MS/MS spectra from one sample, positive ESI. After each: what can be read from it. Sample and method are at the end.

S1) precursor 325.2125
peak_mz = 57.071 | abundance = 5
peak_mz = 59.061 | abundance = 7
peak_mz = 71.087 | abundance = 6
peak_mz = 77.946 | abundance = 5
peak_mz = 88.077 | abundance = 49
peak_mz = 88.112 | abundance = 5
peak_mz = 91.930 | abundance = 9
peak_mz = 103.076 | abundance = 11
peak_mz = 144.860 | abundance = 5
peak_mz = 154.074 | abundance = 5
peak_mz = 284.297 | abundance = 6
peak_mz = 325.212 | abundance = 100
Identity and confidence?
Ion C17H29N2O4+, likely [M+H]+ of C17H28N2O4; structure open. Elutes at 337 s.
Peak formulas, by exact mass: 57.071 = C4H9+; 59.061 = C2H7N2+; 71.087 = C5H11+; 88.077 = C4H10NO+; 88.112 = C5H14N+; 103.076 = C5H11O2+; 154.074 = C7H10N2O2+•; 325.212 = C17H29N2O4+ precursor

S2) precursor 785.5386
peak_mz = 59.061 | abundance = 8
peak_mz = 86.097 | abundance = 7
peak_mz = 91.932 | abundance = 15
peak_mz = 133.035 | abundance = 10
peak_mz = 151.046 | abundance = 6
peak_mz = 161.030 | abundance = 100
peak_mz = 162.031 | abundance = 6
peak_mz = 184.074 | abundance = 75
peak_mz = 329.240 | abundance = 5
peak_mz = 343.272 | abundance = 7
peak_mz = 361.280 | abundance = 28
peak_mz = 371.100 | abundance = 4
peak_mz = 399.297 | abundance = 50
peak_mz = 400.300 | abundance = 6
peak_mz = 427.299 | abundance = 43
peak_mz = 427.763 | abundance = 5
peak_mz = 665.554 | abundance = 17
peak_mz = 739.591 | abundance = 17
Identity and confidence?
Best ion formula, uncertain: C42H78N2O9P+. This scan alone may not settle the call. Elutes at 402 s.
Peak formulas, by exact mass: 59.061 = C2H7N2+; 86.097 = C5H12N+; 184.074 = C5H15NO4P+

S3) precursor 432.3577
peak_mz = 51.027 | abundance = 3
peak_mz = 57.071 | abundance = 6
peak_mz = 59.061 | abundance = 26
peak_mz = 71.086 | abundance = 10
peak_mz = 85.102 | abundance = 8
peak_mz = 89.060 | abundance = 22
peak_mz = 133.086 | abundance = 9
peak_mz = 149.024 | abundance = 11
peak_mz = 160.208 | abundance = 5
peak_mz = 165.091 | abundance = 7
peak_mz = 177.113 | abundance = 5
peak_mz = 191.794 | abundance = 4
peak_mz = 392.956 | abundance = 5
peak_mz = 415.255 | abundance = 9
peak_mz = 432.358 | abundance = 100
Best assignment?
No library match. No confident formula. Low-mass fragments fit 89.060 C4H9O2+, 85.102 C6H13+, 71.086 C5H11+, 59.061 C2H7N2+, 57.071 C4H9+. Commonly read as 89.060 (polyethylene glycol unit), though other structures fit. Elutes at 450 s.

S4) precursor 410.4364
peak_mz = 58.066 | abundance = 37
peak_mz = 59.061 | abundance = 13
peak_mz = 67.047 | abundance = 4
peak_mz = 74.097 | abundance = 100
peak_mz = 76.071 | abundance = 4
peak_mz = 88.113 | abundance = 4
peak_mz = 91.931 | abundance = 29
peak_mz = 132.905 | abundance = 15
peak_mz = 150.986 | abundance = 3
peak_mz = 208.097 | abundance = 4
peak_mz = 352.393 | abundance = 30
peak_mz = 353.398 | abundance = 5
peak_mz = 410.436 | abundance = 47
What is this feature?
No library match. Candidate ion formulas, none certain: C27H56NO+ (51% of fragment height). If right, neutral C27H55NO, [M+H]+. Assuming C27H56NO+: main product ions: 352.393 C24H50N+, 88.113 C5H14N+, 74.097 C4H12N+, 58.066 C3H8N+. Elutes at 495 s.

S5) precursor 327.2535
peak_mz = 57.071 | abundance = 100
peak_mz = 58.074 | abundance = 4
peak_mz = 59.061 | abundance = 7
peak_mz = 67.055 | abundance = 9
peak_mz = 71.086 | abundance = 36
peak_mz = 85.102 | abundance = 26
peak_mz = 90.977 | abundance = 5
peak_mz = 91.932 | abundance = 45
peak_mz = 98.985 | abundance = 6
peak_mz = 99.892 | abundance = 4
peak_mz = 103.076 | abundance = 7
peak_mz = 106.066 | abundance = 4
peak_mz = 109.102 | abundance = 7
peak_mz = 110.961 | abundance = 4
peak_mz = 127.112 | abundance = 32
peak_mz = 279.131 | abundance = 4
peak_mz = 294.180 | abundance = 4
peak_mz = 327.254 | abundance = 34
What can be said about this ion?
Best ion formula, uncertain: C19H35O4+. Elutes at 510 s.
Peak formulas, by exact mass: 57.071 = C4H9+; 67.055 = C5H7+; 71.086 = C5H11+; 85.102 = C6H13+; 103.076 = C5H11O2+; 109.102 = C8H13+; 127.112 = C8H15O+; 327.254 = C19H35O4+ precursor

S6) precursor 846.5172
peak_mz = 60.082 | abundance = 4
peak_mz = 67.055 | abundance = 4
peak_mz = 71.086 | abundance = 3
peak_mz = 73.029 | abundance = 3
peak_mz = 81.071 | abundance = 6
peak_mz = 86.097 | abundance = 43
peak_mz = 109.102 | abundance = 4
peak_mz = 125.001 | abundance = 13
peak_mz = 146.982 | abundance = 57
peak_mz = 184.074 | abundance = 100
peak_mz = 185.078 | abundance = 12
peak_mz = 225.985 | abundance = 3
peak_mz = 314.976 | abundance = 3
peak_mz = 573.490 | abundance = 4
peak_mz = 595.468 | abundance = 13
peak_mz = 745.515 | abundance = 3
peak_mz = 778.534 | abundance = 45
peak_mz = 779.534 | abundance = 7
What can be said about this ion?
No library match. No confident formula. Low-mass fragments fit 86.097 C5H12N+, 81.071 C6H9+. Elutes at 691 s.

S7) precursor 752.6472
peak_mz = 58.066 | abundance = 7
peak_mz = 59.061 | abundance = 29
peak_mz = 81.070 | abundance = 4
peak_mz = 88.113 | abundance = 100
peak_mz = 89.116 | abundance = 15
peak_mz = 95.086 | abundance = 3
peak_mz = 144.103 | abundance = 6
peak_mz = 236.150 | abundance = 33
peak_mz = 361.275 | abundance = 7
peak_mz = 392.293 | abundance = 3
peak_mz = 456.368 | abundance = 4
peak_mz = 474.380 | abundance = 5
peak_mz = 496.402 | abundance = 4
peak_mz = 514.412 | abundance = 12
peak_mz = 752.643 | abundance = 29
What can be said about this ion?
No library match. No confident formula. Low-mass fragments fit 88.113 C5H14N+, 59.061 C2H7N2+, 58.066 C3H8N+. Elutes at 824 s.

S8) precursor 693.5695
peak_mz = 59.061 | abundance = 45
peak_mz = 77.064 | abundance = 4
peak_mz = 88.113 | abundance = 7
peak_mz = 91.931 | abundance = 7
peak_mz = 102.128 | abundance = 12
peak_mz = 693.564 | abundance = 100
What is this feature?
The ion is C40H78NaO7+. Another ion of the same compound would help confirm this. Elutes at 832 s.

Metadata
Species: Homo sapiens
Acquired on: Q-Exactive
Preparation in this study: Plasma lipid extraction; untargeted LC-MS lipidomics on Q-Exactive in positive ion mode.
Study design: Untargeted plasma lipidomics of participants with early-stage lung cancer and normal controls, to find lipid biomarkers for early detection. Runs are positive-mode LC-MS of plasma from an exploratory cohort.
Clinical group: early-stage lung cancer
Material: plasma
Method: positive mode LC-MS, Q-Exactive
Data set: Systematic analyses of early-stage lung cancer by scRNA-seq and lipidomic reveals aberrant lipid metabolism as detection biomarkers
